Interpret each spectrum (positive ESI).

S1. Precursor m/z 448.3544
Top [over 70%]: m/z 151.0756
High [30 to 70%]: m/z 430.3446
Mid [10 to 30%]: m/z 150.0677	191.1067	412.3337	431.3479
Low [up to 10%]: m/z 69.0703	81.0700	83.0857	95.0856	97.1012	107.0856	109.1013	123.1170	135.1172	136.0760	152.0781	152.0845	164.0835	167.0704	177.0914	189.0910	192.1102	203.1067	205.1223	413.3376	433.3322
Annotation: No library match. Formula candidates: C26H46N3O3+, score 0.47; C24H51NO4P+, score 0.12. Losses from the precursor: H2O to 430.3446, 2 H2O to 412.3337. By mass alone: 151.0756 C9H11O2+, 95.0856 C7H11+. Elutes at 374 s.

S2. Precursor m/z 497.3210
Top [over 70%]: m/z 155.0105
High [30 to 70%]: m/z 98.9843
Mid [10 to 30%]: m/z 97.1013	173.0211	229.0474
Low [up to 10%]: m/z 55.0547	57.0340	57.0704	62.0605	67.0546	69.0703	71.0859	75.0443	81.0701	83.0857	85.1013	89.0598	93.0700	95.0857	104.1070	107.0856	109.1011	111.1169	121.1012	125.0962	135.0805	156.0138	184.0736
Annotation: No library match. No confident formula. By mass alone: 125.0962 C8H13O+, 97.1013 C7H13+, 95.0857 C7H11+, 83.0857 C6H11+, 81.0701 C6H9+, 71.0859 C5H11+, 69.0703 C5H9+, 67.0546 C5H7+, 62.0605 C2H8NO+, 57.0340 C3H5O+. Elutes at 374 s.

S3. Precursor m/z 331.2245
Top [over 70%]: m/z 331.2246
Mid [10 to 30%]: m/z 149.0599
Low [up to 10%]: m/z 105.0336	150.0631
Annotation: Ion formula probably C19H32NaO3+. Another ion of the same compound would help confirm this. Confidence 0.82. Elutes at 374 s.
Assigned peaks: 105.0336: C7H5O+; 149.0599: C9H9O2+; 331.2246: C19H32NaO3+ precursor

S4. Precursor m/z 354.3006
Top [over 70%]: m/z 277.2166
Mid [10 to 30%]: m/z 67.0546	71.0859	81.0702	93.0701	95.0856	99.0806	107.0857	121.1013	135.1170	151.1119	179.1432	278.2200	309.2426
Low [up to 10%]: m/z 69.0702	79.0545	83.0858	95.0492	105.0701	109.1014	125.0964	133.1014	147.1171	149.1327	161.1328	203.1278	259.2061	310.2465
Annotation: Ion C21H40NO3+, likely [M+NH4]+ of C21H36O3; structure open. Confidence 0.71. Elutes at 374 s.
Assigned peaks: 67.0546: C5H7+; 69.0702: C5H9+; 71.0859: C5H11+; 79.0545: C6H7+; 81.0702: C6H9+; 83.0858: C6H11+; 93.0701: C7H9+; 95.0492: C6H7O+; 95.0856: C7H11+; 99.0806: C6H11O+; 105.0701: C8H9+; 107.0857: C8H11+; 109.1014: C8H13+; 125.0964: C8H13O+; 133.1014: C10H13+; 135.1170: C10H15+; 147.1171: C11H15+; 149.1327: C11H17+; 151.1119: C10H15O+; 161.1328: C12H17+; 179.1432: C12H19O+; 259.2061: C18H27O+ loss of C3H13NO2; 277.2166: C18H29O2+ loss of C3H11NO; 309.2426: C19H33O3+ loss of C2H7N
Ranked candidates for C21H36O3 [M+NH4]+: CCCCCc1ccc(CCCCCCCCCCCC(=O)O)o1 (in silico) (7%); propan-2-yl 9-(5-pentylfuran-2-yl)nonanoate, CCCCCc1ccc(CCCCCCCCC(=O)OC(C)C)o1 (7%); none of these (86%)

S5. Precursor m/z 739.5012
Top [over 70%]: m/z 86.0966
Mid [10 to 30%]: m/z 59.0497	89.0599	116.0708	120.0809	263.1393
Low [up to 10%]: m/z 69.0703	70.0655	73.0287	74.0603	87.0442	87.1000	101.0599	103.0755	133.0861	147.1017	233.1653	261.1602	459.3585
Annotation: Ion C42H67N4O7+, likely [M+H]+ of C42H66N4O7; structure open. This scan alone may not settle the call. Confidence 0.86. Elutes at 374 s.
Assigned peaks: 59.0497: C3H7O+; 69.0703: C5H9+; 86.0966: C5H12N+; 116.0708: C5H10NO2+; 120.0809: C8H10N+; 263.1393: C14H19N2O3+; 459.3585: C28H47N2O3+
Ranked candidates for C42H66N4O7 [M+H]+: CCCCCC=CCC=CCCCCCCCC(=O)NC(C(=O)NC(C(=O)NC(Cc1ccccc1)C(=O)N1CCCC1C(=O)O)C(C)CC)C(C)O (in silico) (15%); none of these (85%)

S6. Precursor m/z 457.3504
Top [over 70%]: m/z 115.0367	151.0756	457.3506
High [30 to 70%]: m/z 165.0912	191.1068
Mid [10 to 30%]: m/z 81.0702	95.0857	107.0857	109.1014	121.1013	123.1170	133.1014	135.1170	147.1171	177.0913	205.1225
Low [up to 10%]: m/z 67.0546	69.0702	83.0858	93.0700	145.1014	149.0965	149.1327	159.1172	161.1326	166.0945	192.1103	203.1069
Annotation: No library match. No confident formula. By mass alone: 165.0912 C10H13O2+, 161.1326 C12H17+, 159.1172 C12H15+, 151.0756 C9H11O2+, 149.1327 C11H17+, 149.0965 C10H13O+, 147.1171 C11H15+, 145.1014 C11H13+, 135.1170 C10H15+, 133.1014 C10H13+, 123.1170 C9H15+, 109.1014 C8H13+, 107.0857 C8H11+, 95.0857 C7H11+, 93.0700 C7H9+, 83.0858 C6H11+, 81.0702 C6H9+, 69.0702 C5H9+, 67.0546 C5H7+. Elutes at 375 s.

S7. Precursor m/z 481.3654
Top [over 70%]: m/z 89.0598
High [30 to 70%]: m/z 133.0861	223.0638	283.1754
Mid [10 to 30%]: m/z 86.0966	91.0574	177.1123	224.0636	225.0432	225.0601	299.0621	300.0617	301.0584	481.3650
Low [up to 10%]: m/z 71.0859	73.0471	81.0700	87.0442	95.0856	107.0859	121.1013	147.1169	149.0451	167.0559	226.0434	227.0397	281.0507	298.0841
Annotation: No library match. No confident formula. By mass alone: 149.0451 C5H9O5+, 133.0861 C6H13O3+, 95.0856 C7H11+, 89.0598 C4H9O2+, 86.0966 C5H12N+. Often a marker: 133.0861 (polyethylene glycol unit), 89.0598 (polyethylene glycol unit), 86.0966 (leucine or isoleucine immonium); isomers are possible. Elutes at 375 s.

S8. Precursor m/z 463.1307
Top [over 70%]: m/z 223.0639	225.0430	299.0618
High [30 to 70%]: m/z 91.0574	281.0513
Mid [10 to 30%]: m/z 73.0471	81.0701	93.0701	95.0856	109.1014	120.0808	121.1014	149.0452	151.0757	165.0912	167.0557	180.1019	187.0365	227.0224	285.0099	300.0627	315.2303	355.0700
Low [up to 10%]: m/z 91.8929	123.0439	224.0645	226.0426	313.2141
Annotation: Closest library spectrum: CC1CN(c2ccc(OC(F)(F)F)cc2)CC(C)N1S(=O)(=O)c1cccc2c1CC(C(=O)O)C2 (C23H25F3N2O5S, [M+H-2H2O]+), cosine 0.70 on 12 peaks; too weak to name it. No confident formula. By mass alone: 165.0912 C10H13O2+, 151.0757 C9H11O2+, 123.0439 C7H7O2+, 120.0808 C8H10N+, 109.1014 C8H13+, 95.0856 C7H11+, 93.0701 C7H9+, 81.0701 C6H9+. Often a marker: 120.0808 (phenylalanine immonium); isomers are possible. Elutes at 376 s.

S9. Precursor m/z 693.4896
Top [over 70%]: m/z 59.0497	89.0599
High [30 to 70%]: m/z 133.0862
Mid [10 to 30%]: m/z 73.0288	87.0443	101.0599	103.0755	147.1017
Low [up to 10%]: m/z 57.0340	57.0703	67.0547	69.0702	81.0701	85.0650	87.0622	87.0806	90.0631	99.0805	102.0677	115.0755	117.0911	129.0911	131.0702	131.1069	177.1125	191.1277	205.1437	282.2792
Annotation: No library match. Formula candidates: C35H69N2O11+, score 0.13. By mass alone: 147.1017 C7H15O3+, 133.0862 C6H13O3+, 131.1069 C7H15O2+, 117.0911 C6H13O2+, 115.0755 C6H11O2+, 103.0755 C5H11O2+, 101.0599 C5H9O2+, 89.0599 C4H9O2+, 87.0806 C5H11O+, 87.0443 C4H7O2+, 85.0650 C5H9O+, 73.0288 C3H5O2+, 59.0497 C3H7O+, 57.0340 C3H5O+. Often a marker: 133.0862 (polyethylene glycol unit), 89.0599 (polyethylene glycol unit); isomers are possible. Elutes at 377 s.

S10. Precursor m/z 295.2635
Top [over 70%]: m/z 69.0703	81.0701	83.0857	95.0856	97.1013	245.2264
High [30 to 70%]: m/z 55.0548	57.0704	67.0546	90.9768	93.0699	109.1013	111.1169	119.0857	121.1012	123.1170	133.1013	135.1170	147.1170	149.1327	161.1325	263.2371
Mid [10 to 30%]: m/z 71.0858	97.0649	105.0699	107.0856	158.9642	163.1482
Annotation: Tentatively the lipid FA 18:1;O methyl ester (C19H36O3, [M+H-H2O]+). Confidence 0.66. Elutes at 377 s.
Assigned peaks: 55.0548: C4H7+; 57.0704: C4H9+; 67.0546: C5H7+; 69.0703: C5H9+; 71.0858: C5H11+; 81.0701: C6H9+; 83.0857: C6H11+; 93.0699: C7H9+; 95.0856: C7H11+; 97.0649: C6H9O+; 97.1013: C7H13+; 105.0699: C8H9+; 107.0856: C8H11+; 109.1013: C8H13+; 111.1169: C8H15+; 119.0857: C9H11+; 123.1170: C9H15+; 133.1013: C10H13+; 135.1170: C10H15+; 147.1170: C11H15+; 149.1327: C11H17+; 161.1325: C12H17+; 163.1482: C12H19+; 245.2264: C18H29+ loss of CH6O2; 263.2371: C18H31O+ loss of CH4O

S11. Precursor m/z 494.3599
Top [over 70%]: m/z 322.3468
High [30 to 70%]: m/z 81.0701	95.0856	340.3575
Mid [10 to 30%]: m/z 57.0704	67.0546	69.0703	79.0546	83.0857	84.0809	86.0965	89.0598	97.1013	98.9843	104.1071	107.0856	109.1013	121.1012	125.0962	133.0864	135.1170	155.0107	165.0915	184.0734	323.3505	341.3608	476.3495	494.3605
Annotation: Probably LPE O-20:1, C25H52NO6P, as [M+H]+. Confidence 0.75. Elutes at 378 s.
Assigned peaks: 57.0704: C4H9+; 67.0546: C5H7+; 69.0703: C5H9+; 79.0546: C6H7+; 81.0701: C6H9+; 83.0857: C6H11+; 84.0809: C5H10N+; 86.0965: C5H12N+; 95.0856: C7H11+; 97.1013: C7H13+; 98.9843: H4O4P+; 104.1071: C5H14NO+; 107.0856: C8H11+; 109.1013: C8H13+; 125.0962: C8H13O+; 135.1170: C10H15+; 155.0107: C3H8O5P+; 165.0915: C10H13O2+; 184.0734: C5H15NO4P+; 322.3468: C22H44N+; 340.3575: C22H46NO+; 476.3495: C25H51NO5P+ loss of H2O; 494.3605: C25H53NO6P+ precursor

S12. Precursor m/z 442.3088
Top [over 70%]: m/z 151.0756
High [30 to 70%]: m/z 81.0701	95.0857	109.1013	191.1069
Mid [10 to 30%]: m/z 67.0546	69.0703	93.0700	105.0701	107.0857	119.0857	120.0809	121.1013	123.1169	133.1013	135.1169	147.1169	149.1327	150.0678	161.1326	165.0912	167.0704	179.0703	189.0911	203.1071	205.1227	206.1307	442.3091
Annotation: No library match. Formula candidates: C24H45NO4P+, score 0.32. By mass alone: 165.0912 C10H13O2+, 161.1326 C12H17+, 151.0756 C9H11O2+, 149.1327 C11H17+, 147.1169 C11H15+, 135.1169 C10H15+, 133.1013 C10H13+, 123.1169 C9H15+, 120.0809 C8H10N+, 119.0857 C9H11+, 109.1013 C8H13+, 107.0857 C8H11+, 105.0701 C8H9+, 95.0857 C7H11+, 93.0700 C7H9+, 81.0701 C6H9+, 69.0703 C5H9+, 67.0546 C5H7+. Elutes at 378 s.

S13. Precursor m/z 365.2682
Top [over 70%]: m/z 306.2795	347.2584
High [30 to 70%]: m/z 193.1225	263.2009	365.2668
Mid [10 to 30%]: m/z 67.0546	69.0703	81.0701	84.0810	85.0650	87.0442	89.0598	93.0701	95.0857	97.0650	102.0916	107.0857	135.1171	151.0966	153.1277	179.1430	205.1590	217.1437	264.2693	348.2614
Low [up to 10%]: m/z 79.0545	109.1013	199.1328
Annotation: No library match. No confident formula. Losses from the precursor: H2O to 347.2584. By mass alone: 153.1277 C10H17O+, 151.0966 C6H15O4+, 135.1171 C10H15+, 109.1013 C8H13+, 107.0857 C8H11+, 102.0916 C5H12NO+, 97.0650 C6H9O+, 95.0857 C7H11+, 93.0701 C7H9+, 89.0598 C4H9O2+, 87.0442 C4H7O2+, 85.0650 C5H9O+, 84.0810 C5H10N+, 81.0701 C6H9+, 79.0545 C6H7+, 69.0703 C5H9+, 67.0546 C5H7+. Elutes at 378 s.

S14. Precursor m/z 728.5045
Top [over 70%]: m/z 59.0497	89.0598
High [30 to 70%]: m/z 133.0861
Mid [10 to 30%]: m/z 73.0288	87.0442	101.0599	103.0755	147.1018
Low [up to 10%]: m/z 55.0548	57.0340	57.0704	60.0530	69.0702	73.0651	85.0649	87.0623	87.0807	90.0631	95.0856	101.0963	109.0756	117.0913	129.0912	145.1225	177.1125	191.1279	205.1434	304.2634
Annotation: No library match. No confident formula. By mass alone: 147.1018 C7H15O3+, 133.0861 C6H13O3+, 129.0912 C7H13O2+, 103.0755 C5H11O2+, 101.0599 C5H9O2+, 89.0598 C4H9O2+, 87.0807 C5H11O+, 87.0442 C4H7O2+, 73.0288 C3H5O2+, 59.0497 C3H7O+, 57.0340 C3H5O+. Often a marker: 133.0861 (polyethylene glycol unit), 89.0598 (polyethylene glycol unit); isomers are possible. Elutes at 378 s.

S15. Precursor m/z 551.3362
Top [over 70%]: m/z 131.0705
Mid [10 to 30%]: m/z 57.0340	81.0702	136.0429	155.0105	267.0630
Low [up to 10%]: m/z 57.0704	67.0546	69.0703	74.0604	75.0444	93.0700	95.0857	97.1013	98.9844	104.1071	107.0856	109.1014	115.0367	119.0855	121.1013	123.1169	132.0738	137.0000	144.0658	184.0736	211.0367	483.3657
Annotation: Ion formula probably C27H52O9P+. Elutes at 379 s.
Assigned peaks: 57.0340: C3H5O+; 69.0703: C5H9+; 81.0702: C6H9+; 95.0857: C7H11+; 109.1014: C8H13+; 131.0705: C6H11O3+; 155.0105: C3H8O5P+; 267.0630: C9H16O7P+

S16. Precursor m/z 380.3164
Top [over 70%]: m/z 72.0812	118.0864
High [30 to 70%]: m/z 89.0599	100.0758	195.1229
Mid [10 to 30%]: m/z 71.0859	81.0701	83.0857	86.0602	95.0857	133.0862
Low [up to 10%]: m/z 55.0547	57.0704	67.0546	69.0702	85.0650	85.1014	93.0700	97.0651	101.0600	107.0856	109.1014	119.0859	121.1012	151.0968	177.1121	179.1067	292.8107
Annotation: Ion C23H42NO3+, likely [M+H]+ of C23H41NO3; structure open. Confidence 0.94. Elutes at 379 s.
Assigned peaks: 55.0547: C4H7+; 57.0704: C4H9+; 67.0546: C5H7+; 69.0702: C5H9+; 71.0859: C5H11+; 72.0812: C4H10N+; 81.0701: C6H9+; 83.0857: C6H11+; 85.0650: C5H9O+; 85.1014: C6H13+; 86.0602: C4H8NO+; 93.0700: C7H9+; 95.0857: C7H11+; 97.0651: C6H9O+; 100.0758: C5H10NO+; 101.0600: C5H9O2+; 107.0856: C8H11+; 109.1014: C8H13+; 118.0864: C5H12NO2+; 119.0859: C9H11+; 179.1067: C11H15O2+

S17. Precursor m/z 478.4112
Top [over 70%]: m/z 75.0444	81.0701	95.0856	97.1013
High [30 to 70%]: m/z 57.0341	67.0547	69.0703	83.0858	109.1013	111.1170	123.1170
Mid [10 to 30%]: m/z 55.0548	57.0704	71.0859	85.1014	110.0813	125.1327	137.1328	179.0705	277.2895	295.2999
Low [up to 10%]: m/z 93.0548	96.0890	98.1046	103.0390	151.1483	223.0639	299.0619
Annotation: Ion C26H56NO6+, likely [M+NH4]+ of C26H52O6; structure open. Another ion of the same compound would help confirm this. Confidence 0.70. Elutes at 380 s.
Assigned peaks: 55.0548: C4H7+; 57.0341: C3H5O+; 57.0704: C4H9+; 67.0547: C5H7+; 69.0703: C5H9+; 71.0859: C5H11+; 75.0444: C3H7O2+; 81.0701: C6H9+; 83.0858: C6H11+; 85.1014: C6H13+; 93.0548: C3H9O3+; 95.0856: C7H11+; 97.1013: C7H13+; 103.0390: C4H7O3+; 109.1013: C8H13+; 111.1170: C8H15+; 123.1170: C9H15+; 125.1327: C9H17+; 137.1328: C10H17+; 151.1483: C11H19+

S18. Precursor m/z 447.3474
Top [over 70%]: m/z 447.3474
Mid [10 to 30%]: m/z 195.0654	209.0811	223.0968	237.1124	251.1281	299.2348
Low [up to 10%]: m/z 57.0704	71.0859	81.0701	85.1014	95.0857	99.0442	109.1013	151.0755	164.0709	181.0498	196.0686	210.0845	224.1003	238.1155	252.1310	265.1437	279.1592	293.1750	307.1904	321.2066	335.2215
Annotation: Composition C28H47O4+; not identified further. This scan alone may not settle the call. Confidence 0.91. Elutes at 380 s.
Assigned peaks: 57.0704: C4H9+; 71.0859: C5H11+; 81.0701: C6H9+; 85.1014: C6H13+; 95.0857: C7H11+; 99.0442: C5H7O2+; 109.1013: C8H13+; 151.0755: C9H11O2+; 181.0498: C9H9O4+; 195.0654: C10H11O4+; 209.0811: C11H13O4+; 223.0968: C12H15O4+; 237.1124: C13H17O4+; 251.1281: C14H19O4+; 265.1437: C15H21O4+; 279.1592: C16H23O4+; 293.1750: C17H25O4+; 307.1904: C18H27O4+; 321.2066: C19H29O4+; 335.2215: C20H31O4+; 447.3474: C28H47O4+ precursor

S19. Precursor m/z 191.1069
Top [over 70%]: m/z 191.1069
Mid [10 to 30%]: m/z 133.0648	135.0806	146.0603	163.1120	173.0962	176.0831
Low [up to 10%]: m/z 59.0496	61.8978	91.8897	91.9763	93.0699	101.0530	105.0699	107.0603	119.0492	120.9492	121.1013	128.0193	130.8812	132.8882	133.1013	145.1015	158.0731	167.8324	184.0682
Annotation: Ion C12H15O2+, likely [M+H]+ of C12H14O2; structure open. Confidence 0.81. Elutes at 381 s.
Assigned peaks: 59.0496: C3H7O+; 93.0699: C7H9+ loss of C5H6O2; 105.0699: C8H9+ loss of C4H6O2; 119.0492: C8H7O+ loss of C4H8O; 133.0648: C9H9O+ loss of C3H6O; 133.1013: C10H13+ loss of C2H2O2; 135.0806: C9H11O+ loss of C3H4O; 145.1015: C11H13+ loss of CH2O2; 158.0731: C11H10O+•; 163.1120: C11H15O+ loss of CO; 173.0962: C12H13O+ loss of H2O; 176.0831: C11H12O2+•; 191.1069: C12H15O2+ precursor

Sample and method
Organism or sample type: Mus musculus
Instrument: Q Exactive
Method: C18 positive mode DDA Q Exactive
Material: feces
Study: Maternal Infant Mouse Antibiotics
MassIVE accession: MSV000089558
